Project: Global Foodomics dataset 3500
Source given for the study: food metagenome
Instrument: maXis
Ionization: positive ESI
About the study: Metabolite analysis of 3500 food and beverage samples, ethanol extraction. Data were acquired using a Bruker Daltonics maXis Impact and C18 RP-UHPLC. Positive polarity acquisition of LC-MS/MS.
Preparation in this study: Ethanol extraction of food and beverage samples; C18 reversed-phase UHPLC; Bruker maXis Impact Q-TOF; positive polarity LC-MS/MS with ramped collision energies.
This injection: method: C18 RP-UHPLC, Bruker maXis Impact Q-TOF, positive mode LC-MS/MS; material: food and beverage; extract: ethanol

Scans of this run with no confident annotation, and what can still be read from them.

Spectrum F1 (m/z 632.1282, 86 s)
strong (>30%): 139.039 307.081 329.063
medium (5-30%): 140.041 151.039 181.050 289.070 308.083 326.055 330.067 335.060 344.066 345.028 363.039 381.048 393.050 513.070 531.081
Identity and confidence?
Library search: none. Tentative formulas, best first: C21H30NO21+ 0.15.

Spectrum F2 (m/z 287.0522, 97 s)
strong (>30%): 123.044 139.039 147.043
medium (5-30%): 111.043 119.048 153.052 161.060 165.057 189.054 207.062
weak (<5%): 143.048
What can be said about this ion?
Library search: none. Tentative formulas, best first: C8H11ClF3N4O2+ 0.65; C11H15N2O3S2+ 0.23; C13H12NaO6+ 0.12. The first would be C8H10ClF3N4O2 as [M+H]+. Assuming C8H11ClF3N4O2+: main product ions: 153.052 C6H8F3O+, 147.043 C4H8ClN4+.

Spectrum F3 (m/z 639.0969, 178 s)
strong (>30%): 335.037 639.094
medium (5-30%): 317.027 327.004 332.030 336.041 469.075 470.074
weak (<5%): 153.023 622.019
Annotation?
Ion formula probably C28H24NaO16+.

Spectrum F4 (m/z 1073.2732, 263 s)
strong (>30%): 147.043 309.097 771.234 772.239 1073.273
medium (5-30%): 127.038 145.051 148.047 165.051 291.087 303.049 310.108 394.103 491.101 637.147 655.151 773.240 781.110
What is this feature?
Likely formula C47H54O27 ([M+Na]+, ion C47H54NaO27+). Likely class: Flavonoids.
Annotated peaks: 1073.273 precursor; 637.147 C21H33O22+; 309.097 C15H17O7+; 303.049 C15H11O7+; 291.087 C15H15O6+; 165.051 C7H10NaO3+; 147.043 C9H7O2+; 127.038 C6H7O3+
Ranked candidates for C47H54O27 [M+Na]+: Camelliquercetiside A, CC1OC(OCC2OC(Oc3c(-c4ccc(O)c(O)c4)oc4cc(O)cc(O)c4c3=O)C(OC(=O)C=Cc3ccc(O)cc3)C(OC3OCC(O)C(O)C3O)C2O)C(O)C(OC2OC(CO)C(O)C(O)C2O)C1O 13%; something else 87%

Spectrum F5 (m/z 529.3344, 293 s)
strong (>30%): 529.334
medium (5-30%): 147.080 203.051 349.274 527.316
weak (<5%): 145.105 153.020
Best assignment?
Ion formula probably C26H50NaO9+.

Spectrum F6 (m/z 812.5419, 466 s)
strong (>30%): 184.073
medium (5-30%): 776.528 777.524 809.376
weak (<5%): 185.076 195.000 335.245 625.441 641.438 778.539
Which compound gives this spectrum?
Probably PC 36:5;O2, C44H78NO10P, as [M+H]+.
Annotated peaks: 777.524 C44H76NO8P+•; 184.073 C5H15NO4P+

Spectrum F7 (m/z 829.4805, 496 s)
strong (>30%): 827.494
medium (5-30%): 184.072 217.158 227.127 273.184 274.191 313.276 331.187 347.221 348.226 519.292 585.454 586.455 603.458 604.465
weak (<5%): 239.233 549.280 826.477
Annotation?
Ion formula probably C41H75NaO13P+. A better scan would help confirm this.

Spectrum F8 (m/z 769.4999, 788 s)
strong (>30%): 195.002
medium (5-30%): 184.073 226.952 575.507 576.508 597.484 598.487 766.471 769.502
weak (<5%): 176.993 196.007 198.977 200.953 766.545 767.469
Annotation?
Likely formula C40H75O10P ([M+Na]+, ion C40H75NaO10P+). Likely class: Glycerophospholipids.
Annotated peaks: 769.502 precursor; 195.002 C3H9NaO6P+; 184.073 C9H12O4+•; 176.993 C3H7NaO5P+
